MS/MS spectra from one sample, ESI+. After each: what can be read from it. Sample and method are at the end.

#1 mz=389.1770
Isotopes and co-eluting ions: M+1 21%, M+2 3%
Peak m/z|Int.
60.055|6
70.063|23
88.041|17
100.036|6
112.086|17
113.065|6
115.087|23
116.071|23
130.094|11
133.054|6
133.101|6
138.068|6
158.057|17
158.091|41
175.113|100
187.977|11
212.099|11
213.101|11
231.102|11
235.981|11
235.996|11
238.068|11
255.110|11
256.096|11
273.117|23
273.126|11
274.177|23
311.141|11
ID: Fragments with one fitting formula: 116.071 C5H10NO2+, 115.087 C5H11N2O+, 88.041 C3H6NO2+. No confident formula. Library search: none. It comes off at 7.0 min.

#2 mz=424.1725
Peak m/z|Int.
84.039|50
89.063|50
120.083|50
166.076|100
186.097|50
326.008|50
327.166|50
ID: Tentative composition C19H26N3O8+. A better scan would help confirm this. Much of the strong signal is not assigned to this ion. It comes off at 7.0 min.

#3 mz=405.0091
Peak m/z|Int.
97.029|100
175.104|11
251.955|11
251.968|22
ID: [M+H]+ of C9H14N2O12P2; best candidate, uncertain: Uridine 5'-diphosphate, O=c1ccn(C2OC(COP(=O)(O)OP(=O)(O)O)C(O)C2O)c(=O)[nH]1. Likely class: Pyrimidine nucleotides. It comes off at 7.0 min.
Ranked candidates for C9H14N2O12P2 [M+H]+: Uridine 5'-diphosphate, O=c1ccn(C2OC(COP(=O)(O)OP(=O)(O)O)C(O)C2O)c(=O)[nH]1 (63%); O=c1ccn(C2OC(COP(=O)(O)O)C(OP(=O)(O)O)C2O)c(=O)[nH]1 (8%); O=c1cc(P(=O)(O)O)n(C2OC(COP(=O)(O)O)C(O)C2O)c(=O)[nH]1 (3%); none of these (26%)
Annotated peaks: m/z 97.029 C5H5O2+; m/z 251.955 C5H3NO9P+; m/z 251.968 C2H8NO9P2+

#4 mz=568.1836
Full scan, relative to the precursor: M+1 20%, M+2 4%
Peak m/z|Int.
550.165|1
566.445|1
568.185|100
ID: The ion is C20H35NNaO16+. This ion alone may not settle the call. It comes off at 7.0 min.

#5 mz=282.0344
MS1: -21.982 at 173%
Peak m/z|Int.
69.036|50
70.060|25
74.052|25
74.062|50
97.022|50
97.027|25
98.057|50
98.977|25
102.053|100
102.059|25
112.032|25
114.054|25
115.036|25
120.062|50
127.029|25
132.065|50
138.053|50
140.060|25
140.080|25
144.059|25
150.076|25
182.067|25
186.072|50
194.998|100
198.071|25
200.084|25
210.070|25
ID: Tentative composition C6H14NNaO8P+. It comes off at 7.0 min.

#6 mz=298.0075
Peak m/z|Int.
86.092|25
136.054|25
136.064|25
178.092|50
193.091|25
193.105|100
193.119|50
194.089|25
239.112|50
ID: The ion is C6H14KNO8P+. This ion alone may not settle the call. Much of the strong signal is not assigned to this ion. The spectrum may be mixed. It comes off at 7.0 min.

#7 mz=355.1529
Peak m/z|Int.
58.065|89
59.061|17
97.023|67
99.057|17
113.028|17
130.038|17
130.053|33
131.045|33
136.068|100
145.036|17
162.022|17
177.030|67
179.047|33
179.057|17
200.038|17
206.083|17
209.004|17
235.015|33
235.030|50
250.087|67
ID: The ion is C14H23N6O3S+. A better scan would help confirm this. The spectrum may be mixed. It comes off at 7.0 min.
Ranked candidates: S-Adenosylmethioninamine, C[S+](CCCN)CC1OC(n2cnc3c(N)ncnc32)C(O)C1O as [M]+ (30%); C[S+](CCCN)CC1OC(n2cnc3c(N)ncnc32)C(O)C1[O-] as [M+H]+ (3%); none of these (67%)
Annotated peaks: m/z 58.065 C3H8N+; m/z 59.061 C2H7N2+; m/z 131.045 C4H7N2O3+; m/z 162.022 C5H8NO3S+; m/z 177.030 C8H5N2O3+; m/z 179.057 C7H7N4O2+; m/z 200.038 C8H10NO3S+

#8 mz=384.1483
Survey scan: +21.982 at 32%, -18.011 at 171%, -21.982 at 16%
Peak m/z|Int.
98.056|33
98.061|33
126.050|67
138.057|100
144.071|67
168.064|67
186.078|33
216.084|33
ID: Ion C14H26NO11+, likely [M+H]+ of C14H25NO11; structure open. Much of the strong signal is not assigned to this ion. It comes off at 7.0 min.

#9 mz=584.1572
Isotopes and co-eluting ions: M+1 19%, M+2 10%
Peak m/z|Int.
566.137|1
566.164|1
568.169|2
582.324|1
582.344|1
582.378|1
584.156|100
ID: The ion is C20H35KNO16+. This ion alone may not settle the call. It comes off at 7.0 min.

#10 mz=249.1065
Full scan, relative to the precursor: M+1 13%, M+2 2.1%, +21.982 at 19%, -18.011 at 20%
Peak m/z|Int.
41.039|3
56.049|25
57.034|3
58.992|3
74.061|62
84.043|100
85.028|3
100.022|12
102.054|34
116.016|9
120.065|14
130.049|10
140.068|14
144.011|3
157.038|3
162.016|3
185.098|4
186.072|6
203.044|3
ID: [M+H]+ of C9H16N2O6, probably gamma-glutamylthreonine, CC(O)C(NC(=O)CCC(N)C(=O)O)C(=O)O. Likely class: Carboxylic acids and derivatives. It comes off at 7.0 min.
Ranked candidates for C9H16N2O6 [M+H]+: gamma-glutamylthreonine, CC(O)C(NC(=O)CCC(N)C(=O)O)C(=O)O (75%); none of these (25%)
Annotated peaks: m/z 56.049 C3H6N+; m/z 74.061 C3H8NO+; m/z 84.043 C4H6NO+; m/z 102.054 C4H8NO2+ (piece *CCC(N)C(=O)O); m/z 120.065 C4H10NO3+ (piece *NC(C(=O)O)C(C)O); m/z 130.049 C5H8NO3+ (piece *C(=O)CCC(N)C(=O)O)

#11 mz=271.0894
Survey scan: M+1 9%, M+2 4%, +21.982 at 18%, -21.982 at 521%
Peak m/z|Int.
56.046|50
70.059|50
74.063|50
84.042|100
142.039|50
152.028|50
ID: The ion is C9H16N2NaO6+. A better scan would help confirm this. It comes off at 7.0 min.

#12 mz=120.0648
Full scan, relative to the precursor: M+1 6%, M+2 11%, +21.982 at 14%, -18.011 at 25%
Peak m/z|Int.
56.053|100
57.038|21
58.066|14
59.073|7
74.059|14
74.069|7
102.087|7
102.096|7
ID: Tentative composition C4H10NO3+. The call may need more than this one scan. Much of the strong signal is not assigned to this ion. It comes off at 7.0 min.

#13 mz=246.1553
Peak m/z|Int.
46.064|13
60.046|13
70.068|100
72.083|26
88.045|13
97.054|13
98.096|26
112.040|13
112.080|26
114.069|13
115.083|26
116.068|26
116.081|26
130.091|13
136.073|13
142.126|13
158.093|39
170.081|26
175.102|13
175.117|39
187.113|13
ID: The ion is C9H20N5O3+. A better scan would help confirm this. Much of the strong signal is not assigned to this ion. It comes off at 7.0 min.

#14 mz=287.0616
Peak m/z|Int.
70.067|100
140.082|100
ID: Tentative composition C9H16KN2O6+. This ion alone may not settle the call. It comes off at 7.0 min.

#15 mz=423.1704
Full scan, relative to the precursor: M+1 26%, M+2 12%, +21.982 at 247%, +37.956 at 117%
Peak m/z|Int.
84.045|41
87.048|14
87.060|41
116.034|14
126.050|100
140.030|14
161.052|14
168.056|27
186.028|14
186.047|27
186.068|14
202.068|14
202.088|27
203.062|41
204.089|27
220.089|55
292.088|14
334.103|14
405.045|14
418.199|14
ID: Tentative composition C15H27N4O10+. It comes off at 7.0 min.
Ranked candidates for C15H26N4O10 [M+H]+: CC(=O)NC1C(NC(=O)CC(N)C(=O)NC(CO)C(=O)O)OC(CO)C(O)C1O (in silico) (11%); none of these (89%)
Annotated peaks: m/z 84.045 C4H6NO+; m/z 116.034 C4H6NO3+; m/z 168.056 C10H6N3+; m/z 202.068 C3H12N3O7+; m/z 334.103 C15H16N3O6+ (H11NO4 lost)

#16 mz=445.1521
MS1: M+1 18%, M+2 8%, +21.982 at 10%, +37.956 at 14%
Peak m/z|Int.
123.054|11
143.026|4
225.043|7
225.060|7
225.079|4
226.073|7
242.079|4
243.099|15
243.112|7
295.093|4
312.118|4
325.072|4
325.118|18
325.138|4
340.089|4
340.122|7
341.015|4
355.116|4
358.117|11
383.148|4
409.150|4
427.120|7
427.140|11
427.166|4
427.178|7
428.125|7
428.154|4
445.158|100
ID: Mass differences fit NH3 to 428.125, H2O to 427.140. No confident formula. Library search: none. It comes off at 7.0 min.

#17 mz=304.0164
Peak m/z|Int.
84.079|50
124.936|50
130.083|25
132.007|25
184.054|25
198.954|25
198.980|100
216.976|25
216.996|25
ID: Likely inorganic or metal-containing ion. A better scan would help confirm this. The spectrum may be mixed. It comes off at 7.1 min.

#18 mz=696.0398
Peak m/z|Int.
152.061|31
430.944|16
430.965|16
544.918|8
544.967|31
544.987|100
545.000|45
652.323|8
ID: Likely inorganic or metal-containing ion. The spectrum may be mixed. It comes off at 7.1 min.

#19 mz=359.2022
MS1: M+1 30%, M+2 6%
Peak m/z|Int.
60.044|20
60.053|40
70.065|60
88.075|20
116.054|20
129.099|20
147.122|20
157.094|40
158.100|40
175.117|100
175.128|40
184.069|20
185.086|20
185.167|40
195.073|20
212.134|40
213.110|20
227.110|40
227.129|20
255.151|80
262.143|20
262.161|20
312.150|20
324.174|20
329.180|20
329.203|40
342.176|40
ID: Mass differences fit NH3 to 342.176. Fragments with one fitting formula: 88.075 C4H10NO+, 70.065 C4H8N+, 60.044 C2H6NO+. No confident formula. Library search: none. It comes off at 7.1 min.

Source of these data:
Species: Homo sapiens
MS platform: ABI Sciex 6600 TripleTOF
Study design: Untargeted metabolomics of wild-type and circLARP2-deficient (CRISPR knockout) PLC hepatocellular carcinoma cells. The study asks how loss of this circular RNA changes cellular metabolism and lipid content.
Sample: strain: PLC/PRF/5 (PLC) hepatocellular carcinoma cell line; genotype: circLARP2 knockout; material: Cultured cells; chromatography: HILIC; ACQUITY UPLC BEH Amide (100 x 2.1mm,1.7um)
Dataset: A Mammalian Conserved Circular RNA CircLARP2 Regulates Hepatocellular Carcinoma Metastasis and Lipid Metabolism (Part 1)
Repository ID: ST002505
